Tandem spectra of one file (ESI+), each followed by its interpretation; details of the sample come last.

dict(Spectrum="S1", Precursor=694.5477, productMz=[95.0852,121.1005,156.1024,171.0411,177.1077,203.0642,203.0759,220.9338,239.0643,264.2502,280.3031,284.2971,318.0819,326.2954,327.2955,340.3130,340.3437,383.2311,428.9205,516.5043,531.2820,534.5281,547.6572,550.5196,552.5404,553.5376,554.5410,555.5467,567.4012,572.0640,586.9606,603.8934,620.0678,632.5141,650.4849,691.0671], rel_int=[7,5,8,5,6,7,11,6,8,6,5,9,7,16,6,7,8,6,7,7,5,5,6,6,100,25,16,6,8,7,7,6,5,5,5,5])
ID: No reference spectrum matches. No confident formula. By mass alone: 156.1024 C8H14NO2+, 121.1005 C9H13+, 95.0852 C7H11+. Retention time: 5.8 min.

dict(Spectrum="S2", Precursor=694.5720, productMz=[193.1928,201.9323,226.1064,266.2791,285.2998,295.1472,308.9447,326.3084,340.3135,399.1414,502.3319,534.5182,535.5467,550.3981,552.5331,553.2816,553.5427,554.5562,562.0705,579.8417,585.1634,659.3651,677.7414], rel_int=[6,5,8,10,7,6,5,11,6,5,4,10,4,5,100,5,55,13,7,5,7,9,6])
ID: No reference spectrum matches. Candidate ion formulas, none certain: C38H81NO7P+, score 0.17. Retention time: 5.8 min.

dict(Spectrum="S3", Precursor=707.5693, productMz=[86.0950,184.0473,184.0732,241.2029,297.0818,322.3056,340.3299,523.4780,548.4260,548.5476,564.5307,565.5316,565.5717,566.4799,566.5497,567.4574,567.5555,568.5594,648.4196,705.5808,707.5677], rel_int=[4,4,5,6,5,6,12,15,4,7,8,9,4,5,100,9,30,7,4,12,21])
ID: Best ion formula, uncertain: C38H80N2O7P+. Confidence 0.58. Retention time: 6.9 min.
Fragment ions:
184.0732 C5H15NO4P+
564.5307 C36H70NO3+
565.5316 C35H69N2O3+
566.5497 C36H72NO3+
707.5677 C38H80N2O7P+ precursor

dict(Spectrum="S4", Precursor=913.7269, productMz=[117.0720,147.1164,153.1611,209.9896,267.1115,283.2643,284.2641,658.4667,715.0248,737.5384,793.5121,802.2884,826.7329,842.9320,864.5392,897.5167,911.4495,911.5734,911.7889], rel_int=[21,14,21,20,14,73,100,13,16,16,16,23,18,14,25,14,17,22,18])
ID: Best ion formula, uncertain: C60H97O6+. A better scan would help confirm this. Retention time: 6.9 min.

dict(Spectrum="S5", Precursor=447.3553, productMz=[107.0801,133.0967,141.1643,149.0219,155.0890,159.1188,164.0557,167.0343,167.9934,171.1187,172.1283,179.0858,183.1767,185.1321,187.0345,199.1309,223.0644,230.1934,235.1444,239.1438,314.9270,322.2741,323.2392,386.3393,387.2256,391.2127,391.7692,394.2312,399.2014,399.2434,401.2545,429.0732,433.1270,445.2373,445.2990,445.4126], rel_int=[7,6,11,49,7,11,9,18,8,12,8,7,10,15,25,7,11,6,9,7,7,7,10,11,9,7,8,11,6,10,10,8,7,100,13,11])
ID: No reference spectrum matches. No confident formula. By mass alone: 141.1643 C10H21+, 133.0967 C5H13N2O2+. Retention time: 9.2 min.

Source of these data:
Acquired on: maXis
Study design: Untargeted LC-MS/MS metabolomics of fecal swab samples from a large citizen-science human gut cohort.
Run type: blank
Dataset: AmericanGut3K dataset
Accession: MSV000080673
